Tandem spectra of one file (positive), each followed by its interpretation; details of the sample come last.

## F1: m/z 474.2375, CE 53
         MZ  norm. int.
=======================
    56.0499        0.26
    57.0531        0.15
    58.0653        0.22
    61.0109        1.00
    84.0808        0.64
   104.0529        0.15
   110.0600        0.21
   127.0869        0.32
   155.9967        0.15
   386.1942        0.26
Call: Fragments with one fitting formula: 127.0869 C6H11N2O+, 110.0600 C6H8NO+, 84.0808 C5H10N+, 58.0653 C3H8N+, 56.0499 C3H6N+. Tentative formulas, best first: C26H34F2N3OS+ 0.50. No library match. Observed at 2.3 min.

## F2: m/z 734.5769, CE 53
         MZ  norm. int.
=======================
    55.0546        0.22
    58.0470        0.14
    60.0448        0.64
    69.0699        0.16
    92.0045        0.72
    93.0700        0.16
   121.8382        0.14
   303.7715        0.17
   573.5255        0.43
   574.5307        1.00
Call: Best ion formula, uncertain: C40H80NO10+. A better scan would help confirm this. Observed at 2.3 min.

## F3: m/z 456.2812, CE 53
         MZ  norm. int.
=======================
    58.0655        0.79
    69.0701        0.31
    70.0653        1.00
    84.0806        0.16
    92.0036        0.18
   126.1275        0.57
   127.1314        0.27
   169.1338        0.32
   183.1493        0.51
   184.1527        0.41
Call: Fragments with one fitting formula: 169.1338 C9H17N2O+, 126.1275 C8H16N+, 84.0806 C5H10N+, 70.0653 C4H8N+, 69.0701 C5H9+, 58.0655 C3H8N+. Tentative formulas, best first: C21H38N5O6+ 0.39. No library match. Observed at 2.3 min.

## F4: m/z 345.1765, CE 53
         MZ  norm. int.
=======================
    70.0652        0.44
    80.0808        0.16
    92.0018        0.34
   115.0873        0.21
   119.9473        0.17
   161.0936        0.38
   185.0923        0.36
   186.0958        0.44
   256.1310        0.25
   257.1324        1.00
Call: Ion formula C14H25N4O6+; adduct and structure open. Observed at 2.5 min.

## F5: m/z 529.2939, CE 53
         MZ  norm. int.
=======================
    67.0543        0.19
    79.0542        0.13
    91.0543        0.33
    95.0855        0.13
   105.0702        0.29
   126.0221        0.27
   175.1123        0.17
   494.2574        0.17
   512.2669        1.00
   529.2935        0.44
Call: Best ion formula, uncertain: C26H45N2O7S+. The call may need more than this one scan. Observed at 2.5 min.
Annotated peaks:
67.0543 C5H7+
79.0542 C6H7+
91.0543 C7H7+
95.0855 C7H11+
105.0702 C8H9+
126.0221 C2H8NO3S+
175.1123 C12H15O+
494.2574 C26H40NO6S+ (H2O + NH3 lost)
512.2669 C26H42NO7S+ (NH3 lost)
529.2935 C26H45N2O7S+ precursor

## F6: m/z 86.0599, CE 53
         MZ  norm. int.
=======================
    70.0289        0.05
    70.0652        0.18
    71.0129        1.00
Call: Best ion formula, uncertain: C4H8NO+. Much of the strong signal is not assigned to this ion. Observed at 2.5 min.

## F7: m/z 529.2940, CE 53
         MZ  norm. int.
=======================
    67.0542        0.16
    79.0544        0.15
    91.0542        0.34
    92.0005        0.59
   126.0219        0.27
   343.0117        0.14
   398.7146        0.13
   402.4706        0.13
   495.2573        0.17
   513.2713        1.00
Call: Fragments with one fitting formula: 91.0542 C7H7+, 79.0544 C6H7+, 67.0542 C5H7+. No confident formula. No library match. Observed at 2.5 min.

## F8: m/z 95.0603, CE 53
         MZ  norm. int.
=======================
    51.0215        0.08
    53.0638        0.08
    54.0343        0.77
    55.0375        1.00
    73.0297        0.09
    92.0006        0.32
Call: Ion formula C5H7N2+; adduct and structure open. Much of the strong signal is not assigned to this ion. Observed at 2.6 min.

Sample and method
Instrument: Thermo Q Exactive Orbitrap
Sample: run type: pooled QC; chromatography: HILIC; Merck SeQuant ZIC-HILIC (150 x 2.1 mm, 5 µm); material: Duodenum
Dataset: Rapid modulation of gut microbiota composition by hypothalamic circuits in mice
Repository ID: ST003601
